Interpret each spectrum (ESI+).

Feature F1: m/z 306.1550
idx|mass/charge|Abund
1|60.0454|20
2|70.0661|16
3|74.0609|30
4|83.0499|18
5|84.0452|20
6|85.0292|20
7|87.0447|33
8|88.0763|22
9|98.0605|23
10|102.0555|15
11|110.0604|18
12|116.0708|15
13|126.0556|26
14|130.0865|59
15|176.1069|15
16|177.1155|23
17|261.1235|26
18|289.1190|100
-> Ion formula C13H24NO7+; adduct and structure open. A better scan would help confirm this. Elutes at 146 s.
Peaks: 60.0454 C2H6NO+ | 70.0661 C4H8N+ | 74.0609 C3H8NO+ | 83.0499 C5H7O+ | 84.0452 C4H6NO+ | 85.0292 C4H5O2+ | 87.0447 C4H7O2+ | 88.0763 C4H10NO+ | 98.0605 C5H8NO+ | 102.0555 C4H8NO2+ | 110.0604 C6H8NO+ | 116.0708 C5H10NO2+ | 126.0556 C6H8NO2+ | 130.0865 C6H12NO2+ | 176.1069 C11H14NO+ | 177.1155 C11H15NO+•

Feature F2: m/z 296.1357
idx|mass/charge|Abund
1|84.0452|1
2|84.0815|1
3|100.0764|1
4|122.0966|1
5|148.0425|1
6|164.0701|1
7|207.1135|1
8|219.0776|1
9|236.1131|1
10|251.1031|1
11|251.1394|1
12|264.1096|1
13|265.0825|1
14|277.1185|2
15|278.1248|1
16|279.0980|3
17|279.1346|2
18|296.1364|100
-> Ion formula probably C11H22NO8+. A better scan would help confirm this. Elutes at 139 s.

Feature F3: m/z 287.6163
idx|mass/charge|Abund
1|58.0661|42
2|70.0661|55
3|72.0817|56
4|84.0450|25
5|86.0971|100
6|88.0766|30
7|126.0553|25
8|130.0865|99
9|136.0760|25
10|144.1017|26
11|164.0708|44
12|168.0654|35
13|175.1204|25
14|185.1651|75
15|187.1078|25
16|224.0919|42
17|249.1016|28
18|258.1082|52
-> Small ions: 86.0971 C5H12N+, 84.0450 C4H6NO+, 72.0817 C4H10N+, 70.0661 C4H8N+, 58.0661 C3H8N+. Often a marker: 86.0971 (leucine or isoleucine immonium), 84.0450 (glutamate or glutamine fragment), 70.0661 (proline immonium); isomers are possible. Elutes at 140 s.

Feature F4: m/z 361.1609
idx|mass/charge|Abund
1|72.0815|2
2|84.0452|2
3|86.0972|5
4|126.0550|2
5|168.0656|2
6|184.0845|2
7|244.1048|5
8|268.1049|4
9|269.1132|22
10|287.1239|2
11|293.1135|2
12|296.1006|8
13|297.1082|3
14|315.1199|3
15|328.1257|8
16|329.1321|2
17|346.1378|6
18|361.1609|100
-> Ion C15H25N2O8+, likely [M+H]+ of C15H24N2O8; structure open. Elutes at 143 s.
Peaks: 72.0815 C4H10N+ | 84.0452 C4H6NO+ | 86.0972 C5H12N+ | 126.0550 C6H8NO2+ | 168.0656 C8H10NO3+ | 184.0845 C8H12N2O3+• | 244.1048 C7H18NO8+ | 268.1049 C9H18NO8+ (C6H7N lost) | 269.1132 C12H17N2O5+ (C3H8O3 lost) | 287.1239 C12H19N2O6+ (C3H6O2 lost) | 293.1135 C14H17N2O5+ (CH8O3 lost) | 296.1006 C13H16N2O6+• | 297.1082 C13H17N2O6+ (C2H8O2 lost) | 315.1199 C13H19N2O7+ (C2H6O lost) | 346.1378 C14H22N2O8+• | 361.1609 C15H25N2O8+ (precursor)

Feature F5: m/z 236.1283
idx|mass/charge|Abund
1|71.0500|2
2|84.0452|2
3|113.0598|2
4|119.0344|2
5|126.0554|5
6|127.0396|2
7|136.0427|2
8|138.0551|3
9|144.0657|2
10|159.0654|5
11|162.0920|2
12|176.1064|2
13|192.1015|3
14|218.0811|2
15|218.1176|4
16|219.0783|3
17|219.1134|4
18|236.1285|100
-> Ion formula probably C13H18NO3+. Elutes at 140 s.
Peaks: 71.0500 C4H7O+ | 84.0452 C4H6NO+ | 113.0598 C6H9O2+ | 126.0554 C6H8NO2+ | 127.0396 C6H7O3+ | 138.0551 C7H8NO2+ (C6H10O lost) | 144.0657 C6H10NO3+ (C7H8 lost) | 162.0920 C10H12NO+ (C3H6O2 lost) | 218.1176 C13H16NO2+ (H2O lost) | 236.1285 C13H18NO3+ (precursor)

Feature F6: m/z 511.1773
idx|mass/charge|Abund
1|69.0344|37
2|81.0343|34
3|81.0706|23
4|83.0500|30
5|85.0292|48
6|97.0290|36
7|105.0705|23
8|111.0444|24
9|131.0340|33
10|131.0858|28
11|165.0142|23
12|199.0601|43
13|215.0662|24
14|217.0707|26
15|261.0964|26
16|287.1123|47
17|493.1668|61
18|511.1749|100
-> Tentative formulas, best first: C19H31N2O14+ 0.76. Assuming C19H31N2O14+: fragments: 493.1668 C19H29N2O13+, 287.1123 C13H19O7+, 261.0964 C11H17O7+, 217.0707 C9H13O6+, 215.0662 C8H11N2O5+, 199.0601 C9H11O5+, 165.0142 C3H5N2O6+, 131.0858 C10H11+, 131.0340 C5H7O4+, 111.0444 C6H7O2+, 105.0705 C8H9+, 97.0290 C5H5O2+, 85.0292 C4H5O2+, 83.0500 C5H7O+, 81.0706 C6H9+, 81.0343 C5H5O+, 69.0344 C4H5O+. Precursor loses H2O to 493.1668. Elutes at 149 s.

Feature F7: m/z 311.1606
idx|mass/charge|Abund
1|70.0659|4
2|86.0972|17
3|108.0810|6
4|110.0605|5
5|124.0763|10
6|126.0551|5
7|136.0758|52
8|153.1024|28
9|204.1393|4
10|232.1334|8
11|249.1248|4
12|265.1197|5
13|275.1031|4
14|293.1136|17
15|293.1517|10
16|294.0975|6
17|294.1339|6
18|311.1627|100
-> Ion C15H23N2O5+, likely [M+H]+ of C15H22N2O5; structure open. Elutes at 149 s.
Peaks: 70.0659 C4H8N+ | 86.0972 C5H12N+ | 108.0810 C7H10N+ | 110.0605 C6H8NO+ | 124.0763 C7H10NO+ | 126.0551 C6H8NO2+ | 136.0758 C8H10NO+ | 153.1024 C8H13N2O+ | 204.1393 C13H18NO+ | 232.1334 C14H18NO2+ (CH5NO3 lost) | 249.1248 C13H17N2O3+ (C2H6O2 lost) | 265.1197 C13H17N2O4+ (C2H6O lost) | 293.1517 C15H21N2O4+ (H2O lost) | 294.1339 C15H20NO5+ (NH3 lost) | 311.1627 C15H23N2O5+ (precursor)
Ranked candidates for C15H22N2O5 [M+H]+: NCCCCC(NC(Cc1ccc(O)cc1)C(=O)O)C(=O)O (0.10) | NC(CCCCNC(Cc1ccc(O)cc1)C(=O)O)C(=O)O (0.08) | something else (0.82)

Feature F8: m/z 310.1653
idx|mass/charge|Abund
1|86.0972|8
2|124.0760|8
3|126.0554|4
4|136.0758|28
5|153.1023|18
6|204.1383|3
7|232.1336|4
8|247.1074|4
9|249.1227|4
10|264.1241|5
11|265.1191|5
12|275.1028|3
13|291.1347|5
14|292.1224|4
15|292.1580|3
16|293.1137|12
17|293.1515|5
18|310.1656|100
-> Ion formula probably C16H24NO5+. A better scan would help confirm this. Elutes at 150 s.
Peaks: 86.0972 C5H12N+ | 124.0760 C7H10NO+ | 126.0554 C6H8NO2+ | 136.0758 C8H10NO+ | 204.1383 C13H18NO+ | 232.1336 C14H18NO2+ (C2H6O3 lost) | 264.1241 C14H18NO4+ (C2H6O lost) | 310.1656 C16H24NO5+ (precursor)

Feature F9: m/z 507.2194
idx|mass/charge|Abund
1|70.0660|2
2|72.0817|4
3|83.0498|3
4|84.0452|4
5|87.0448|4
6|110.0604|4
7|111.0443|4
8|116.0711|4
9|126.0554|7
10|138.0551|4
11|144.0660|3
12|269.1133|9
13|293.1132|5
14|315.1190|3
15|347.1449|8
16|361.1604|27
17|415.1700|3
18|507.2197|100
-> Ion formula probably C21H35N2O12+. Elutes at 148 s.
Peaks: 70.0660 C4H8N+ | 72.0817 C4H10N+ | 83.0498 C5H7O+ | 84.0452 C4H6NO+ | 87.0448 C4H7O2+ | 110.0604 C6H8NO+ | 111.0443 C6H7O2+ | 116.0711 C5H10NO2+ | 126.0554 C6H8NO2+ | 138.0551 C7H8NO2+ | 144.0660 C6H10NO3+ | 269.1133 C12H17N2O5+ | 315.1190 C13H19N2O7+ | 347.1449 C14H23N2O8+ | 361.1604 C15H25N2O8+ | 507.2197 C21H35N2O12+ (precursor)

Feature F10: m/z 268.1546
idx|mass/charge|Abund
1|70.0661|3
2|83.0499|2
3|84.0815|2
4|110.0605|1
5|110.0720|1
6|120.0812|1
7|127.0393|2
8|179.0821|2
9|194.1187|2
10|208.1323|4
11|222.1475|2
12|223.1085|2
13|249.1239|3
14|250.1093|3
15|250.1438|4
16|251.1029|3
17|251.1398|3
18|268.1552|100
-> Ion formula probably C14H22NO4+. Elutes at 145 s.
Peaks: 70.0661 C4H8N+ | 83.0499 C5H7O+ | 84.0815 C5H10N+ | 110.0605 C6H8NO+ | 120.0812 C8H10N+ | 127.0393 C6H7O3+ | 194.1187 C11H16NO2+ (C3H6O2 lost) | 250.1438 C14H20NO3+ (H2O lost) | 268.1552 C14H22NO4+ (precursor)
Ranked candidates for C14H21NO4 [M+H]+: Aspersitin, CCC(C)C(=O)C1=C(N)C(C)(O)C(=O)C(C)=C1OC (0.15) | CCC1CC2C(=O)N(C(CC)CC(=O)O)C(=O)C2C1 (0.03) | something else (0.82)

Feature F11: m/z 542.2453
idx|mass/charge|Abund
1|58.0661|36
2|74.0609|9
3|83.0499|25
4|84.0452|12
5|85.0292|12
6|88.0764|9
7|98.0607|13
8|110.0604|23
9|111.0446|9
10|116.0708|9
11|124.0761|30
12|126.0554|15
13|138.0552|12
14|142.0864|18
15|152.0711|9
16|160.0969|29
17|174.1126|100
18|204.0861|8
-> Tentative formulas, best first: C22H40NO14+ 0.82; C26H40NO9S+ 0.15. Assuming C22H40NO14+: fragments: 174.1126 C8H16NO3+, 160.0969 C7H14NO3+, 152.0711 C8H10NO2+, 111.0446 C6H7O2+, 85.0292 C4H5O2+, 83.0499 C5H7O+. Elutes at 146 s.

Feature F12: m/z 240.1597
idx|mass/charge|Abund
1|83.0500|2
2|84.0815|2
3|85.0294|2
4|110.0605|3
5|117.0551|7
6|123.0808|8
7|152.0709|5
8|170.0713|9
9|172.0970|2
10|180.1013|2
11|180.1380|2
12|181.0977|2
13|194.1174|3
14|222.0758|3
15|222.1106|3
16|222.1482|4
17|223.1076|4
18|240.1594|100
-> Ion C13H22NO3+, likely [M+H]+ of C13H21NO3; structure open. Elutes at 147 s.
Peaks: 83.0500 C5H7O+ | 84.0815 C5H10N+ | 85.0294 C4H5O2+ | 110.0605 C6H8NO+ | 117.0551 C5H9O3+ | 152.0709 C8H10NO2+ (C5H12O lost) | 172.0970 C8H14NO3+ (C5H8 lost) | 180.1380 C11H18NO+ (C2H4O2 lost) | 194.1174 C11H16NO2+ (C2H6O lost) | 240.1594 C13H22NO3+ (precursor)

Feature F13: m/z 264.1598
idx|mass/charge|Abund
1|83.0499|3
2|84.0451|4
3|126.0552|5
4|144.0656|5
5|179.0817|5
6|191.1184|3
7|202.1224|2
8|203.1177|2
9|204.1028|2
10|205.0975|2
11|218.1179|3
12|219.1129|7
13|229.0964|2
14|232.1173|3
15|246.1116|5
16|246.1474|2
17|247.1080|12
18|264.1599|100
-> Ion formula probably C15H22NO3+. Elutes at 150 s.

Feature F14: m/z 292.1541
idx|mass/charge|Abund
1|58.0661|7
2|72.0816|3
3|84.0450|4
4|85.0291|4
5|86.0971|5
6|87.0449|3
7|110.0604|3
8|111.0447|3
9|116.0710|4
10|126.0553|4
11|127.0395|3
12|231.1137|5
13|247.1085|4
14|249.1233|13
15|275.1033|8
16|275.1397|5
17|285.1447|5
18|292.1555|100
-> Ion C16H22NO4+, likely [M+H]+ of C16H21NO4; structure open. A better scan would help confirm this. Elutes at 142 s.
Peaks: 58.0661 C3H8N+ | 72.0816 C4H10N+ | 84.0450 C4H6NO+ | 85.0291 C4H5O2+ | 86.0971 C5H12N+ | 87.0449 C4H7O2+ | 110.0604 C6H8NO+ | 111.0447 C6H7O2+ | 116.0710 C5H10NO2+ | 126.0553 C6H8NO2+ | 127.0395 C6H7O3+ | 292.1555 C16H22NO4+ (precursor)

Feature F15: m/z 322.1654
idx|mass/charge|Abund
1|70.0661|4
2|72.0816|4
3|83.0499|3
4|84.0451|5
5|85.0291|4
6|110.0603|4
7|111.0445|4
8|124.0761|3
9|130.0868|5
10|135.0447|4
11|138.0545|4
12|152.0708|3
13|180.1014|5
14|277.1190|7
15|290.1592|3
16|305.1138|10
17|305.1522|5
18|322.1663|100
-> Small ions: 130.0868 C6H12NO2+, 111.0445 C6H7O2+, 85.0291 C4H5O2+, 84.0451 C4H6NO+, 83.0499 C5H7O+, 72.0816 C4H10N+, 70.0661 C4H8N+. Often a marker: 84.0451 (glutamate or glutamine fragment), 70.0661 (proline immonium); isomers are possible. Elutes at 145 s.

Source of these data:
Source given for the study: environmental samples
Study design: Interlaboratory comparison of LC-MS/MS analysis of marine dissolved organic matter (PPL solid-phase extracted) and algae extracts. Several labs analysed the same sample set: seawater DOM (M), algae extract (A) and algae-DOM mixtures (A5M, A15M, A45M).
Method: laboratory 12
Material: marine dissolved organic matter, PPL extract
Extract: PPL solid-phase extraction
Project: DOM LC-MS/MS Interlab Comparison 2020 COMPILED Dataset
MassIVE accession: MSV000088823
